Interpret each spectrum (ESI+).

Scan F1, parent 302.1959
	84.082:0.01
	86.097:0.07 "C5H12N+"
	111.118:0.01
	122.097:0.01 "C8H12N+ (C7H16O5 lost)"
	132.031:0.03
	138.093:0.01
	140.107:0.05 "C8H14NO+ (C7H14O4 lost)"
	158.118:0.30 "C8H16NO2+ (C7H12O3 lost)"
	159.123:0.04
	188.093:0.01
	199.181:0.04
	208.885:0.02
	226.897:0.03
	227.177:0.01
	237.911:0.01
	257.088:0.01
	258.173:0.01
	278.899:0.01
	280.105:0.02
	280.869:0.01
	284.189:0.01
	302.196:1.00 "C15H28NO5+ precursor"
Assignment: [M+H]+ of C15H27NO5; a weak lead is Trachelanthine, CC(C)C(O)(C(=O)OCC1CC[N+]2([O-])CCCC12)C(C)O or something close to it. Class: Pyrrolizidines. Elutes at 1.3 min.
Structure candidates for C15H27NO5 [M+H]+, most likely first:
- Trachelanthine, CC(C)C(O)(C(=O)OCC1CC[N+]2([O-])CCCC12)C(C)O (0.28)
- Megalanthonine, CC(C)C(O)(C(=O)OCC1CCN2CCC(O)C12)C(C)O (0.20)
- CC(C)C(O)(C(=O)OC1CCN2CCC(CO)C12)C(C)O (0.04)
- other (0.48)

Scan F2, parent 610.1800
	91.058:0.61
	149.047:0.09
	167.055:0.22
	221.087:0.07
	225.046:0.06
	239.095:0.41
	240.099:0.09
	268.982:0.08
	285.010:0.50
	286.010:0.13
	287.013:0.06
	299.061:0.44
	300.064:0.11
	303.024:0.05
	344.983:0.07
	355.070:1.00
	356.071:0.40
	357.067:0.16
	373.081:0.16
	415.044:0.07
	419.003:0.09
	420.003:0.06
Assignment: Likely siloxane background ion. Elutes at 1.3 min.

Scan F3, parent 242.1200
	81.071:0.07
	83.087:0.02
	85.029:0.02
	95.050:0.04
	95.087:0.04
	105.034:1.00 "C7H5O+ (C8H11NO lost)"
	106.038:0.07
	107.087:0.02
	113.965:0.02
	119.087:0.02
	123.082:0.03
	126.024:0.03
	139.984:0.02
	184.135:0.02
	194.946:0.02
	195.946:0.05
	196.943:0.07
	200.921:0.05
	218.963:0.02
	220.908:0.05
	220.927:0.02
	242.118:0.30 "C15H16NO2+ precursor"
Assignment: Best ion formula, uncertain: C15H16NO2+. Elutes at 1.3 min.

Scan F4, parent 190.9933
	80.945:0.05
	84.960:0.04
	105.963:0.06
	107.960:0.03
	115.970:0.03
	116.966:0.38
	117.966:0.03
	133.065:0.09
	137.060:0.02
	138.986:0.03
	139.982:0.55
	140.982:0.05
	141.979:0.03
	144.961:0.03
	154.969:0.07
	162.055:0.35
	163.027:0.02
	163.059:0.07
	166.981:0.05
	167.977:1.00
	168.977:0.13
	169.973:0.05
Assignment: Likely inorganic or metal-containing ion. Elutes at 1.3 min.

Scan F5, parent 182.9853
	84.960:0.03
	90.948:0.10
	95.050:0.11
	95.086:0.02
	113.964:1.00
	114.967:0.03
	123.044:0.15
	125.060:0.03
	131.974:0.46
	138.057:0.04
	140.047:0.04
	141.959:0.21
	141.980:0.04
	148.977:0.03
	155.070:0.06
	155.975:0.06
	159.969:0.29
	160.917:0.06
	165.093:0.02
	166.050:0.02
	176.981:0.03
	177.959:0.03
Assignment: Reads as iron adduct ion (FeC5H7N2O2+). This scan alone may not settle the call. Elutes at 1.3 min.

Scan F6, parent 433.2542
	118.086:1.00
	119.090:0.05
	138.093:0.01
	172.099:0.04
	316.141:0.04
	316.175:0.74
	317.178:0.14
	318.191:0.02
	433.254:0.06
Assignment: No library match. Tentative formulas, best first: C20H37N2O8+ 0.46. Low-mass fragments fit 118.086 C5H12NO2+. Elutes at 1.3 min.

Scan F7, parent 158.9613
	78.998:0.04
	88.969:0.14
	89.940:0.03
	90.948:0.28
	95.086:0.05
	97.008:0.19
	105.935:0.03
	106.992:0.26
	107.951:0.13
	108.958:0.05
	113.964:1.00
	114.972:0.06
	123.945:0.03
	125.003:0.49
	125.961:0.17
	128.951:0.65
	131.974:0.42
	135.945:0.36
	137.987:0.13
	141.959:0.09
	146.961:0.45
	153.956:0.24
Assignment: Likely inorganic or metal-containing ion. Elutes at 1.3 min.

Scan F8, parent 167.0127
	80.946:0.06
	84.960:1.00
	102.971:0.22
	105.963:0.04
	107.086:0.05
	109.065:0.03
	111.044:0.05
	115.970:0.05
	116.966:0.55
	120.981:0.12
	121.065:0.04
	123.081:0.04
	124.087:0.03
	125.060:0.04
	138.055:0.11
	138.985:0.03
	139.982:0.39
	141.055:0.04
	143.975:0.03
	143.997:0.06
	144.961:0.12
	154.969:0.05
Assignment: Likely inorganic or metal-containing ion. Elutes at 1.3 min.

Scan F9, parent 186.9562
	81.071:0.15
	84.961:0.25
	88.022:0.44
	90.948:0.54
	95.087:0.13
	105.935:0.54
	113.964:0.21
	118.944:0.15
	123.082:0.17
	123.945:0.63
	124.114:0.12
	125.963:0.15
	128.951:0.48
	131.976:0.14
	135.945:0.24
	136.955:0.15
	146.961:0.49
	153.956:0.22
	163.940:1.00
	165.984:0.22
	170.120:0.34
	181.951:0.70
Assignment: Likely inorganic or metal-containing ion. Elutes at 1.3 min.

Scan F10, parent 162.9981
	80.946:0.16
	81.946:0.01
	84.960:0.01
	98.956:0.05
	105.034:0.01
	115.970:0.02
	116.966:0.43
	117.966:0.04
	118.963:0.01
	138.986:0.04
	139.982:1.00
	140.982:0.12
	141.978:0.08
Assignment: Likely inorganic or metal-containing ion. Elutes at 1.3 min.

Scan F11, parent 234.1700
	84.961:0.11
	95.086:0.12 "C7H11+ (C4H13NO4 lost)"
	97.103:0.08
	99.988:0.09
	105.034:0.02
	113.965:0.08
	117.999:0.08
	140.109:0.26
	141.111:0.02
	158.118:1.00 "C8H16NO2+ (C3H8O2 lost)"
	159.123:0.11
	163.029:0.03
	175.077:0.02
	177.057:0.06
	179.109:0.07
	194.945:0.04
	206.981:0.04
	207.057:0.13
	210.952:0.08
	211.928:0.02
	224.902:0.02
	228.963:0.04
Assignment: Likely formula C11H23NO4 ([M+H]+, ion C11H24NO4+). Elutes at 1.3 min.

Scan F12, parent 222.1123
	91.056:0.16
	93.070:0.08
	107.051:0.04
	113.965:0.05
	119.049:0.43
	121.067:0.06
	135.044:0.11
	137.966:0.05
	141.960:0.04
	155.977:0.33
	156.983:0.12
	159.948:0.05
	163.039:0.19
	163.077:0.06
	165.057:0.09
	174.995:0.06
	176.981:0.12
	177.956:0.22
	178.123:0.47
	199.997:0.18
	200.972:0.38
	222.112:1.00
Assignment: Composition C12H16NO3+; not identified further. Elutes at 1.3 min.

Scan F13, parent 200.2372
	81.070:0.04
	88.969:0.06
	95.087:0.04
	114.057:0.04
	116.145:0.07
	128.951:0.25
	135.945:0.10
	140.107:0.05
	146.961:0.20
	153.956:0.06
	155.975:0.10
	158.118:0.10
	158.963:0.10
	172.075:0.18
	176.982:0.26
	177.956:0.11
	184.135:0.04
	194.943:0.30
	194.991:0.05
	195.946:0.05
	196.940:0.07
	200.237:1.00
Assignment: Likely inorganic or metal-containing ion. Elutes at 1.3 min.

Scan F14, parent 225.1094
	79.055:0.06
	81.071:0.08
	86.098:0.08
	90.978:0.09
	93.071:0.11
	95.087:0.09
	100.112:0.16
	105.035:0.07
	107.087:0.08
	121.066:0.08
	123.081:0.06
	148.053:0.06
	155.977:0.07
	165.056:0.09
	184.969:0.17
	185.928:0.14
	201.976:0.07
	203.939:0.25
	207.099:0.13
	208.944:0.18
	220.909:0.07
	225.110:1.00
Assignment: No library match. No formula scored well. Mass differences fit H2O to 207.099. Elutes at 1.3 min.

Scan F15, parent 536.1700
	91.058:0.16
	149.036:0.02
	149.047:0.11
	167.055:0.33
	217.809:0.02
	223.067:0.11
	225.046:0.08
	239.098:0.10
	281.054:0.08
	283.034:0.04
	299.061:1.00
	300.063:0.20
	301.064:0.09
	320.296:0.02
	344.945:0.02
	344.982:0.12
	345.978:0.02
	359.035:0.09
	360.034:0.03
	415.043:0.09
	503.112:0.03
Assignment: Likely siloxane background ion. Elutes at 1.3 min.

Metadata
Organism listed for the study: Homo sapiens
MS platform: Q Exactive
Preparation in this study: Soil swab extracts analysed by LC-MS/MS on a Q Exactive; injection blanks and an extraction blank included.
Study design: Soil collected beneath the left hip of two human corpses in a forensic decomposition study was sampled at multiple time points after placement. The design follows soil metabolite changes over days of decomposition, including before and after rupture.
Sample metadata: health: post rupture; time: 16 days since placement; material: soil beneath corpse left hip; treatment: corpse decomposition; setting: pine forest
Data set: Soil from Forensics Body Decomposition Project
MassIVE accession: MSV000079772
